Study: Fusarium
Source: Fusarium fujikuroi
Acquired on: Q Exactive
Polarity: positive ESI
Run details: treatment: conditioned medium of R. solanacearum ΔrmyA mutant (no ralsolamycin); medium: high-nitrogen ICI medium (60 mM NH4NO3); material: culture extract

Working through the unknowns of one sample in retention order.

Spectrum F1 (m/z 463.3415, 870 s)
m/z 57.0709 | 133 = C4H9+; 59.0501 | 135 = C3H7O+; 69.0708 | 112 = C5H9+; 71.0864 | 293 = C5H11+; 73.0657 | 166 = C4H9O+; 81.0707 | 99 = C6H9+; 83.0863 | 103 = C6H11+; 85.1019 | 137 = C6H13+; 87.0925 | 94; 88.0763 | 124; 89.0607 | 280; 90.0922 | 362; 95.0863 | 110 = C7H11+; 100.1128 | 152; 101.0603 | 192 = C5H9O2+; 105.0707 | 230 = C8H9+; 109.1018 | 107 = C8H13+; 115.0757 | 323 = C6H11O2+; 119.0861 | 175 = C9H11+; 121.0653 | 258 = C8H9O+; 127.0760 | 268 = C7H11O2+; 135.0809 | 294 = C9H11O+; 143.0704 | 114; 159.1169 | 64 = C12H15+; 213.1642 | 135 = C16H21+; 227.0835 | 633; 319.2433 | 182; 337.2523 | 907; 338.2556 | 217; 355.2632 | 991; 356.2664 | 289; 357.2775 | 117; 427.3205 | 999 = C28H43O3+ (2 H2O lost); 428.3253 | 293; 445.3312 | 147 = C28H45O4+ (H2O lost); 461.2504 | 63
Which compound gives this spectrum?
Ion C28H47O5+, likely [M+H]+ of C28H46O5; structure open. Likely class: Steroids and steroid derivatives.

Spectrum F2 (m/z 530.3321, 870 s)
m/z 57.0709 | 126 = C4H9+; 71.0866 | 310 = C5H11+; 73.0293 | 162 = C3H5O2+; 73.0657 | 41 = C4H9O+; 81.0708 | 101 = C6H9+; 85.1023 | 163 = C6H13+; 87.0448 | 118 = C4H7O2+; 89.0606 | 457 = C4H9O2+; 90.0921 | 44; 91.0547 | 39; 93.0707 | 83 = C7H9+; 95.0862 | 127 = C7H11+; 100.1128 | 261; 101.0603 | 85 = C5H9O2+; 105.0705 | 116 = C8H9+; 109.1014 | 45 = C8H13+; 115.0395 | 223 = C5H7O3+; 115.0756 | 93 = C6H11O2+; 121.0651 | 249 = C8H9O+; 121.1018 | 42 = C9H13+; 123.1171 | 40 = C9H15+; 133.0865 | 276 = C6H13O3+; 133.1013 | 39; 143.0709 | 78; 143.1074 | 44 = C8H15O2+; 145.0496 | 101 = C6H9O4+; 161.0448 | 329 = C6H9O5+; 165.0911 | 265 = C10H13O2+; 177.1124 | 89 = C8H17O4+; 209.1172 | 106 = C12H17O3+; 271.1541 | 999 = C14H23O5+; 272.1568 | 122; 291.2322 | 127 = C19H31O2+; 367.3201 | 41 = C23H43O3+; 389.3023 | 134; 397.2960 | 45 = C23H41O5+
What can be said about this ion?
Ion formula probably C27H48NO9+.

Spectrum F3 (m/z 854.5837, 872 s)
m/z 71.0866 | 364 = C5H11+; 73.0295 | 25; 73.0658 | 45 = C4H9O+; 85.1020 | 215 = C6H13+; 86.0608 | 23; 87.0449 | 278 = C4H7O2+; 89.0606 | 999 = C4H9O2+; 90.0639 | 43; 117.0918 | 29; 121.0653 | 108 = C8H9O+; 131.0708 | 53 = C6H11O3+; 133.0864 | 469 = C6H13O3+; 134.0896 | 27; 135.0810 | 21; 147.0807 | 95 = C10H11O+; 149.0961 | 44 = C10H13O+; 165.0915 | 63 = C10H13O2+; 175.0975 | 23; 177.1127 | 79 = C8H17O4+; 191.1073 | 21; 247.2057 | 293 = C17H27O+; 248.2088 | 51; 273.2226 | 27; 291.2322 | 240 = C19H31O2+; 292.2361 | 44; 447.3477 | 23
What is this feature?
Tentatively CCCCCCCCCc1ccc(OCCOCCOCCOCCOCCOCCOCCOCCOCCOCCOCCOCCOCCOCCO)cc1 or a related isomer (C43H80O15, [M+NH4]+). Likely class: Phenol ethers.
Structure candidates for C43H80O15 [M+NH4]+, most likely first: 0.33 CCCCCCCCCc1ccc(OCCOCCOCCOCCOCCOCCOCCOCCOCCOCCOCCOCCOCCOCCO)cc1; 0.06 CCC(C)CCC(CC)c1ccc(OCCOCCOCCOCCOCCOCCOCCOCCOCCOCCOCCOCCOCCOCCO)cc1; 0.04 CCCCCCC(C)(C)c1ccc(OCCOCCOCCOCCOCCOCCOCCOCCOCCOCCOCCOCCOCCOCCO)cc1; 0.57 none of these

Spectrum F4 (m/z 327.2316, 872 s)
m/z 60.0453 | 31; 69.0710 | 41 = C5H9+; 73.0294 | 40 = C3H5O2+; 81.0707 | 33; 83.0864 | 47 = C6H11+; 85.0655 | 28; 86.0974 | 59; 89.0607 | 100; 95.0864 | 114 = C7H11+; 97.1019 | 27; 98.9849 | 250; 105.0706 | 53 = C8H9+; 107.0498 | 999 = C7H7O+; 107.0862 | 47 = C8H11+; 108.0532 | 77; 109.1018 | 369 = C8H13+; 110.1049 | 26; 119.0860 | 29; 121.0650 | 25; 121.1018 | 79 = C9H13+; 123.1173 | 33; 127.1122 | 45 = C8H15O+; 133.0654 | 40; 133.0864 | 60; 135.1172 | 35; 147.1173 | 53 = C11H15+; 159.0806 | 29; 163.1484 | 90 = C12H19+; 173.0964 | 37; 174.9925 | 26; 187.1125 | 35; 209.0962 | 23; 221.1906 | 33; 264.8737 | 33; 310.3099 | 23; 311.0550 | 27
Annotation?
Ion C22H31O2+, likely [M+H]+ of C22H30O2; structure open.

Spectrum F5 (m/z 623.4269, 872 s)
m/z 59.0502 | 81 = C3H7O+; 73.0658 | 68 = C4H9O+; 76.0402 | 169 = C2H6NO2+; 89.0605 | 82; 95.0861 | 59 = C7H11+; 100.1126 | 80 = C6H14N+; 101.0604 | 64 = C5H9O2+; 105.0706 | 73 = C8H9+; 109.1017 | 58 = C8H13+; 135.1172 | 62 = C10H15+; 145.0500 | 76 = C6H9O4+; 146.1178 | 678 = C7H16NO2+; 147.1192 | 61; 159.1164 | 86; 161.1323 | 67 = C12H17+; 199.1488 | 73 = C15H19+; 209.1328 | 132 = C16H17+; 213.1639 | 125 = C16H21+; 227.1438 | 159 = C16H19O+; 227.1793 | 82 = C17H23+; 228.1593 | 92 = C12H22NO3+; 229.1583 | 87 = C16H21O+; 319.2426 | 364 = C24H31+; 320.2461 | 124; 335.2368 | 94 = C24H31O+; 337.2528 | 999 = C24H33O+; 338.2561 | 277; 339.2667 | 74 = C19H35N2O3+; 353.2456 | 60 = C19H33N2O4+; 355.2619 | 61 = C19H35N2O4+; 357.2775 | 140 = C19H37N2O4+; 411.2879 | 73 = C22H39N2O5+; 429.2998 | 108; 482.3633 | 733 = C31H48NO3+; 483.3671 | 274; 501.3159 | 131 = C25H45N2O8+
What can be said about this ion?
Ion formula probably C34H59N2O8+. Likely class: Steroids and steroid derivatives.

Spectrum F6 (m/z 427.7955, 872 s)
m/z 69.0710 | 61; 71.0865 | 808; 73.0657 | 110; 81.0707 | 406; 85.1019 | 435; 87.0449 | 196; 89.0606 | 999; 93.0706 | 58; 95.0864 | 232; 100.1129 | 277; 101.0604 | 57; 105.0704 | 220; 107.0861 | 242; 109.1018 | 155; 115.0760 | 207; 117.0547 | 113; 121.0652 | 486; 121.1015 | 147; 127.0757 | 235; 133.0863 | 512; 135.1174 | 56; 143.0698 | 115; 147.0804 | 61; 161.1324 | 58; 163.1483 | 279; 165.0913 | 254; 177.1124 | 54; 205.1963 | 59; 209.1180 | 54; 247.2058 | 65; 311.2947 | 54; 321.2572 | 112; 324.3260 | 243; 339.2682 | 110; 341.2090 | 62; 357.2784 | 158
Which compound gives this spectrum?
By mass alone: 163.1483 C12H19+, 161.1324 C12H17+, 135.1174 C10H15+, 121.1015 C9H13+, 117.0547 C5H9O3+, 109.1018 C8H13+, 107.0861 C8H11+, 105.0704 C8H9+, 101.0604 C5H9O2+, 100.1129 C6H14N+, 95.0864 C7H11+, 93.0706 C7H9+, 89.0606 C4H9O2+, 87.0449 C4H7O2+, 85.1019 C6H13+, 81.0707 C6H9+, 73.0657 C4H9O+, 71.0865 C5H11+, 69.0710 C5H9+. Often a marker: 89.0606 (polyethylene glycol unit); isomers are possible. No confident formula. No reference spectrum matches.

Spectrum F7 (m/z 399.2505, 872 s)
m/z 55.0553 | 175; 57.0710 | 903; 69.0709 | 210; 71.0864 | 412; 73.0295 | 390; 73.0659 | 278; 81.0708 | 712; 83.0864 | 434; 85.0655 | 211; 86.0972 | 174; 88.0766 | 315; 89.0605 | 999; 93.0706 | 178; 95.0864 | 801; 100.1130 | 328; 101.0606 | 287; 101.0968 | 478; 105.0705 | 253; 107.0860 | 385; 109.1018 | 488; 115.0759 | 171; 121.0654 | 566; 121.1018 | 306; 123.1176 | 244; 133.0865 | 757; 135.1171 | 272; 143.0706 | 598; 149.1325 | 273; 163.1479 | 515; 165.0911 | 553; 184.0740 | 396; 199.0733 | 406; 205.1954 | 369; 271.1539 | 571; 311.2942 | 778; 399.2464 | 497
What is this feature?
By mass alone: 149.1325 C11H17+, 135.1171 C10H15+, 123.1176 C9H15+, 121.1018 C9H13+, 109.1018 C8H13+, 107.0860 C8H11+, 105.0705 C8H9+, 101.0968 C6H13O+, 101.0606 C5H9O2+, 100.1130 C6H14N+, 95.0864 C7H11+, 93.0706 C7H9+, 89.0605 C4H9O2+, 88.0766 C4H10NO+, 86.0972 C5H12N+, 85.0655 C5H9O+, 83.0864 C6H11+, 81.0708 C6H9+, 73.0659 C4H9O+, 73.0295 C3H5O2+, 71.0864 C5H11+, 69.0709 C5H9+, 57.0710 C4H9+, 55.0553 C4H7+. Often a marker: 89.0605 (polyethylene glycol unit); isomers are possible. No confident formula. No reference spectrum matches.

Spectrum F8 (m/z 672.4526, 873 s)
m/z 57.0709 | 72 = C4H9+; 59.0503 | 244 = C3H7O+; 71.0865 | 95 = C5H11+; 73.0659 | 30; 85.1019 | 81 = C6H13+; 87.0449 | 999 = C4H7O2+; 89.0605 | 241 = C4H9O2+; 100.1130 | 142; 101.0607 | 33; 105.0706 | 87 = C8H9+; 115.0754 | 24; 116.1073 | 23; 117.0916 | 72 = C6H13O2+; 133.0867 | 71 = C6H13O3+; 469.2934 | 20; 555.3294 | 114; 556.3599 | 96; 557.3023 | 44; 585.3350 | 63
Best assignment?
Ion formula probably C32H66NO13+.
Structure candidates for C32H62O13 [M+NH4]+, most likely first: 0.46 CCCCCCCCCC(=O)OCCOCCOCCOCCOCCOCCOCCOCCOCCOCCOC(C)=O; 0.54 none of these

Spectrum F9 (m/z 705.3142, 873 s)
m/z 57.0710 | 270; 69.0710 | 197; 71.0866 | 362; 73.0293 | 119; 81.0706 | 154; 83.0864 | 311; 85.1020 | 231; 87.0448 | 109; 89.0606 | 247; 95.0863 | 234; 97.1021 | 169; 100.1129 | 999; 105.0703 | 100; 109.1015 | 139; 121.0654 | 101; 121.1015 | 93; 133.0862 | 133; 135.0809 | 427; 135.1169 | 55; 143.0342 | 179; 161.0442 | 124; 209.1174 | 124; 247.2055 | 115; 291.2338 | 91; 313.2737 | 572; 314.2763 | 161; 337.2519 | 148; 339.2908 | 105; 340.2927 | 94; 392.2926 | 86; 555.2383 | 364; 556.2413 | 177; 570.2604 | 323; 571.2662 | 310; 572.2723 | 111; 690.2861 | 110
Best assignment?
By mass alone: 135.1169 C10H15+, 121.1015 C9H13+, 109.1015 C8H13+, 105.0703 C8H9+, 100.1129 C6H14N+, 97.1021 C7H13+, 95.0863 C7H11+, 89.0606 C4H9O2+, 87.0448 C4H7O2+, 85.1020 C6H13+, 83.0864 C6H11+, 81.0706 C6H9+, 73.0293 C3H5O2+, 71.0866 C5H11+, 69.0710 C5H9+, 57.0710 C4H9+. Often a marker: 89.0606 (polyethylene glycol unit); isomers are possible. No confident formula. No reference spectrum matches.

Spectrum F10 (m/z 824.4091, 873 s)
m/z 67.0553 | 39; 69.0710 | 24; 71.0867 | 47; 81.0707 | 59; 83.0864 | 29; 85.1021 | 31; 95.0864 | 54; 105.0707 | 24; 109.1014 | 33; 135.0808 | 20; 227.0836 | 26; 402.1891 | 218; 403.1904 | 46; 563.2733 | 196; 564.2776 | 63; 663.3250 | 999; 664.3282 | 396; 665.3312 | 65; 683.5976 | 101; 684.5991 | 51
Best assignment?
By mass alone: 95.0864 C7H11+, 81.0707 C6H9+. No confident formula. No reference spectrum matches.

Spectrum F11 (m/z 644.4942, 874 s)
m/z 57.0710 | 89 = C4H9+; 59.0502 | 91 = C3H7O+; 71.0865 | 118 = C5H11+; 72.0817 | 106; 73.0295 | 63 = C3H5O2+; 73.0657 | 88 = C4H9O+; 87.0448 | 128 = C4H7O2+; 87.0923 | 39; 88.0765 | 264; 89.0606 | 999 = C4H9O2+; 90.0922 | 820; 100.1126 | 156; 101.0603 | 79 = C5H9O2+; 105.0705 | 38; 115.0756 | 129 = C6H11O2+; 117.0913 | 39; 133.0865 | 599 = C6H13O3+; 143.0703 | 70; 149.0605 | 40; 177.1125 | 179 = C8H17O4+; 181.0864 | 240 = C10H13O3+; 337.2529 | 275 = C24H33O+; 353.2472 | 44 = C24H33O2+; 355.2628 | 205; 356.2669 | 38; 407.1687 | 37; 412.2846 | 274; 413.2868 | 40; 430.2949 | 306; 431.2970 | 68; 467.3105 | 98; 529.3149 | 178; 555.3679 | 486; 556.3356 | 755; 557.3439 | 270; 558.3436 | 99
Identity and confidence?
Ion formula probably C32H70NO11+.

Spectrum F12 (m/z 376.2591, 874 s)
m/z 57.0712 | 25; 69.0709 | 20 = C5H9+; 73.0659 | 25 = C4H9O+; 81.0709 | 9 = C6H9+; 83.0864 | 11 = C6H11+; 95.0865 | 17 = C7H11+; 100.1128 | 13 = C6H14N+; 101.0241 | 48 = C4H5O3+; 101.0605 | 26 = C5H9O2+; 105.0705 | 111 = C8H9+; 107.0862 | 5; 109.1018 | 15 = C8H13+; 115.0759 | 28 = C6H11O2+; 121.1017 | 9 = C9H13+; 123.1171 | 5; 135.1173 | 12 = C10H15+; 143.0706 | 177; 144.0737 | 17; 149.1328 | 14 = C11H17+; 157.1014 | 35 = C12H13+; 159.1168 | 47 = C12H15+; 161.1327 | 5; 171.1170 | 9 = C13H15+; 209.1293 | 10 = C11H17N2O2+; 253.1947 | 5; 292.2011 | 18; 293.1856 | 37 = C16H25N2O3+ (C5H9N lost); 302.1865 | 54 = C17H24N3O2+ (C4H10O lost); 303.1899 | 10; 358.2487 | 14 = C21H32N3O2+ (H2O lost); 376.2595 | 999 = C21H34N3O3+ (precursor)
Annotation?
Ion C21H34N3O3+, likely [M+H]+ of C21H33N3O3; structure open.
Structure candidates for C21H33N3O3 [M+H]+, most likely first: 0.13 CC(C)(C)C(=O)Nc1cc(NC(=O)C(C)(C)C)cc(NC(=O)C(C)(C)C)c1; 0.03 CC(C)(C)C(=O)c1c(N)c(C(=O)C(C)(C)C)c(N)c(C(=O)C(C)(C)C)c1N; 0.84 none of these

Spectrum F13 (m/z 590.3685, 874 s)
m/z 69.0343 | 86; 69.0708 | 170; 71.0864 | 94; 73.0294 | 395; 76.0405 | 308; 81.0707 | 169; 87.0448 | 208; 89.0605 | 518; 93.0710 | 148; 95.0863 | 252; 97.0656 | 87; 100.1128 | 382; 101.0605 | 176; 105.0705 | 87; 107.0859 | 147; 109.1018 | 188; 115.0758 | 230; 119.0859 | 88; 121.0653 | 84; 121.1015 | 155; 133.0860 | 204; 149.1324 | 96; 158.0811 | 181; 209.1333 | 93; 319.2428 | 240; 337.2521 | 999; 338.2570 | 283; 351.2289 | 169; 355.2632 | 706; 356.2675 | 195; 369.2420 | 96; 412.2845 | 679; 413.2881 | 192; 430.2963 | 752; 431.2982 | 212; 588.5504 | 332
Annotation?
By mass alone: 149.1324 C11H17+, 121.1015 C9H13+, 119.0859 C9H11+, 109.1018 C8H13+, 107.0859 C8H11+, 105.0705 C8H9+, 101.0605 C5H9O2+, 100.1128 C6H14N+, 97.0656 C6H9O+, 95.0863 C7H11+, 93.0710 C7H9+, 89.0605 C4H9O2+, 87.0448 C4H7O2+, 81.0707 C6H9+, 76.0405 C2H6NO2+, 73.0294 C3H5O2+, 71.0864 C5H11+, 69.0708 C5H9+, 69.0343 C4H5O+. Often a marker: 89.0605 (polyethylene glycol unit); isomers are possible. Tentative formulas, best first: C33H52NO8+ (score 0.48, explains 91%). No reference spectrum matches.

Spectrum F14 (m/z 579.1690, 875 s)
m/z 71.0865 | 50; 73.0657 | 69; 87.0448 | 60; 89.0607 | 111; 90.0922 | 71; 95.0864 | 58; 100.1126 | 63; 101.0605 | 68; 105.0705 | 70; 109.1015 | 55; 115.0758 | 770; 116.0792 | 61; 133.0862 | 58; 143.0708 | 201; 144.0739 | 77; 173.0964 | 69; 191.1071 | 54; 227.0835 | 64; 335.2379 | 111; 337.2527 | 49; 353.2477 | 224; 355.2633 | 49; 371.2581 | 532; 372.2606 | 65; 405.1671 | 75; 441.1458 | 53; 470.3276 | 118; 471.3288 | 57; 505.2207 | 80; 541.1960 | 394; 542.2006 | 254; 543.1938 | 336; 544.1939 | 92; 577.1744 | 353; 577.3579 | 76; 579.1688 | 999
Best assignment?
Mass differences fit HCl to 543.1938. By mass alone: 109.1015 C8H13+, 105.0705 C8H9+, 101.0605 C5H9O2+, 100.1126 C6H14N+, 95.0864 C7H11+, 90.0922 C4H12NO+, 89.0607 C4H9O2+, 87.0448 C4H7O2+, 73.0657 C4H9O+, 71.0865 C5H11+. No confident formula. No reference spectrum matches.

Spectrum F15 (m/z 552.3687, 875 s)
m/z 71.0867 | 26; 73.0658 | 31; 89.0606 | 48; 100.1127 | 23; 105.0706 | 999 = C8H9+; 106.0739 | 93; 121.1017 | 21; 143.0707 | 24; 159.1166 | 25; 180.1022 | 315 = C10H14NO2+; 181.1057 | 26; 213.1635 | 40; 229.1588 | 30; 243.1754 | 21; 255.1744 | 25; 262.1436 | 35; 319.2428 | 85 = C24H31+; 320.2460 | 25; 335.2368 | 31; 337.2527 | 317 = C24H33O+; 338.2561 | 80; 339.2662 | 30; 355.2634 | 146 = C24H35O2+; 356.2668 | 46; 357.2787 | 33; 366.2792 | 42 = C25H36NO+; 384.2911 | 26; 412.2848 | 78 = C26H38NO3+; 413.2882 | 24; 516.3470 | 56 = C34H46NO3+ (2 H2O lost); 517.3506 | 20; 534.3563 | 37
Identity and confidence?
Ion formula probably C34H50NO5+.

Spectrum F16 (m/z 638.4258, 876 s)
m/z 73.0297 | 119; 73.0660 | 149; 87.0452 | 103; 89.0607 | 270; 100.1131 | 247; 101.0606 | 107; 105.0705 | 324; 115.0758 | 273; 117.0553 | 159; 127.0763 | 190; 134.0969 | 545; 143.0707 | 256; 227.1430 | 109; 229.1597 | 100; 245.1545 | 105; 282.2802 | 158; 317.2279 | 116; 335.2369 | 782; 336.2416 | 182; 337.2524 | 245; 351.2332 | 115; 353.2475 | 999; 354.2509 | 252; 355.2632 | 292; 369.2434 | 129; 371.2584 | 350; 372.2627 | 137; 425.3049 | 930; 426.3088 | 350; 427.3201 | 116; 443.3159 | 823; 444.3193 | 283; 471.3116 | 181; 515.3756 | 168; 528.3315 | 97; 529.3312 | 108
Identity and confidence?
By mass alone: 134.0969 C9H12N+, 127.0763 C7H11O2+, 117.0553 C5H9O3+, 105.0705 C8H9+, 101.0606 C5H9O2+, 100.1131 C6H14N+, 89.0607 C4H9O2+, 87.0452 C4H7O2+, 73.0660 C4H9O+, 73.0297 C3H5O2+. Often a marker: 89.0607 (polyethylene glycol unit); isomers are possible. No confident formula. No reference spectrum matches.
